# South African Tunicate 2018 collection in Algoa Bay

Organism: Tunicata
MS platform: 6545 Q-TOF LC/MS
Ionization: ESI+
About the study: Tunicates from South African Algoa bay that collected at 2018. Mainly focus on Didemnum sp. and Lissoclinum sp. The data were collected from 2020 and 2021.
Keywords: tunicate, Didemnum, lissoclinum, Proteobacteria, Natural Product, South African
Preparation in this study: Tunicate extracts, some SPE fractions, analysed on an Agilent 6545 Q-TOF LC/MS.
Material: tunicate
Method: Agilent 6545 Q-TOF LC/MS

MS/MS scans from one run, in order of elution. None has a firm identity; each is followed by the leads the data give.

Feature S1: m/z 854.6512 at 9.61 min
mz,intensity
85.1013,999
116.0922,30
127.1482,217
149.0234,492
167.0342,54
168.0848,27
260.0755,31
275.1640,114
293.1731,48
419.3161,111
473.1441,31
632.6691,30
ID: Small ions: 127.1482 C9H19+, 85.1013 C6H13+.

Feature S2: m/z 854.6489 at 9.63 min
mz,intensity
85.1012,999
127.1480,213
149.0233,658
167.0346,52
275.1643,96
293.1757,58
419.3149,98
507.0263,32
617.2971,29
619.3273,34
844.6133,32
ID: Small ions: 127.1480 C9H19+, 85.1012 C6H13+.

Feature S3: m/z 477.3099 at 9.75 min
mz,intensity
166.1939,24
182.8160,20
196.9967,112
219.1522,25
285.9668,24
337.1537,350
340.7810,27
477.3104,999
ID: Best ion formula, uncertain: C26H47NaO4P+. Confidence 0.55.
Assigned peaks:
- 477.3104 precursor
- 337.1537 C16H27NaO4P+ loss of C10H20
- 196.9967 C6H7NaO4P+
Possible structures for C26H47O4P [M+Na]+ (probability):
- bis(8-methylnonyl) phenyl phosphate, CC(C)CCCCCCCOP(=O)(OCCCCCCCC(C)C)Oc1ccccc1: 0.39
- something else: 0.61

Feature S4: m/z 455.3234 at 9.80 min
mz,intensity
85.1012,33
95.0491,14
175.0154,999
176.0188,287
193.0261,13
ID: Candidate ion formulas, none certain: C21H48N2O6P+ 0.14.

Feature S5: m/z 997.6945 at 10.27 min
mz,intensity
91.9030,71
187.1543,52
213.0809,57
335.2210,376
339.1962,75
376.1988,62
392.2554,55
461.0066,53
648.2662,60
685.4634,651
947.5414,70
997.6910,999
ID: Best ion formula, uncertain: C57H98NaO12+.
Assigned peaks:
- 997.6910 precursor
- 685.4634 C39H66NaO8+
- 339.1962 C22H27O3+

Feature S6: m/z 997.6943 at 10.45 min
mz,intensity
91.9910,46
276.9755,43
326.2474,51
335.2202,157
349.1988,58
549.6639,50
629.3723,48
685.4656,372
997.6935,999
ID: Best ion formula, uncertain: C57H98NaO12+.
Assigned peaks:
- 997.6935 precursor
- 349.1988 C18H30NaO5+

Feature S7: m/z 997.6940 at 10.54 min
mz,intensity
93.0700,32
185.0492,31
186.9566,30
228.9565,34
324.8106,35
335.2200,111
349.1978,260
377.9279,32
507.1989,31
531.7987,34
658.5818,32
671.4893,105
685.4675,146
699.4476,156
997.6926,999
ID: Best ion formula, uncertain: C57H98NaO12+.
Assigned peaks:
- 997.6926 precursor
- 349.1978 C18H30NaO5+
- 93.0700 C7H9+

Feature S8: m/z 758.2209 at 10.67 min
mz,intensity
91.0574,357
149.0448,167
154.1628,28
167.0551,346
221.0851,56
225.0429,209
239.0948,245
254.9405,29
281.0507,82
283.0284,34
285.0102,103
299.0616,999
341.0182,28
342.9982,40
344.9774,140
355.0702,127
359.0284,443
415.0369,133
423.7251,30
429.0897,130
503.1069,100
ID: Likely siloxane background ion. Confidence 0.95.

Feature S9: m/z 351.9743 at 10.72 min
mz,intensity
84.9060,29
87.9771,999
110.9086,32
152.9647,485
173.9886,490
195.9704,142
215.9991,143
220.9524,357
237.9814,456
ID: Likely inorganic or metal-containing ion. Confidence 0.80.

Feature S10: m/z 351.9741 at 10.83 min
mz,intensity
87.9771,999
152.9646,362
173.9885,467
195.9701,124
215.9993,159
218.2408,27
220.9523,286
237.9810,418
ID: Likely inorganic or metal-containing ion. Confidence 0.80.

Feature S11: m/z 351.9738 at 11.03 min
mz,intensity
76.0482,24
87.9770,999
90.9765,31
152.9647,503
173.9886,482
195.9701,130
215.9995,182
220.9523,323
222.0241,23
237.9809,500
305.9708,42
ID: Likely inorganic or metal-containing ion. Confidence 0.80.

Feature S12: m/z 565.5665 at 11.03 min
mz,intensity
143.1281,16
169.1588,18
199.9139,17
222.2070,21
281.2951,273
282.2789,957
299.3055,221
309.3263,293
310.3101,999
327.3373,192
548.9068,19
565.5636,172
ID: [M+H]+ of C36H72N2O2; probably N-[2-(hexadecanoylamino)ethyl]octadecanamide, CCCCCCCCCCCCCCCCCC(=O)NCCNC(=O)CCCCCCCCCCCCCCC or a near isomer. Likely class: Fatty Acyls. Confidence 0.73.
Assigned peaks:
- 565.5636 precursor
- 327.3373 C20H43N2O+
- 310.3101 C20H40NO+
- 309.3263 C20H41N2+
- 299.3055 C18H39N2O+
- 282.2789 C18H36NO+
- 281.2951 C18H37N2+
Possible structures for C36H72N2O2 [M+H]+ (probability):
- N-[2-(hexadecanoylamino)ethyl]octadecanamide, CCCCCCCCCCCCCCCCCC(=O)NCCNC(=O)CCCCCCCCCCCCCCC: 0.73
- something else: 0.27

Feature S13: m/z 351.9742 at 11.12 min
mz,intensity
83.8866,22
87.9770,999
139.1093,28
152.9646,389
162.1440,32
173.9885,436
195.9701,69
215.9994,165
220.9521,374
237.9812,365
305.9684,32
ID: Likely inorganic or metal-containing ion. Confidence 0.80.

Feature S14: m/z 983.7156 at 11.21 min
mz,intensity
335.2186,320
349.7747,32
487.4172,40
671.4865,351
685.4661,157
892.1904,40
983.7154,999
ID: Best ion formula, uncertain: C57H100NaO11+.
Assigned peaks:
- 983.7154 precursor
- 335.2186 C18H32NaO4+

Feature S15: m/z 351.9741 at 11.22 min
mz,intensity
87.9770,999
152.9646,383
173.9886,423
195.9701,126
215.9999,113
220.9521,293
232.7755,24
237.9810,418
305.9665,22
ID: Likely inorganic or metal-containing ion. Confidence 0.80.

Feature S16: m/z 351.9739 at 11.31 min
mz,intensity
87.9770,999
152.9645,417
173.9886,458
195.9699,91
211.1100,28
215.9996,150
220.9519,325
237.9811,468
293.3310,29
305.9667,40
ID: Likely inorganic or metal-containing ion. Confidence 0.80.
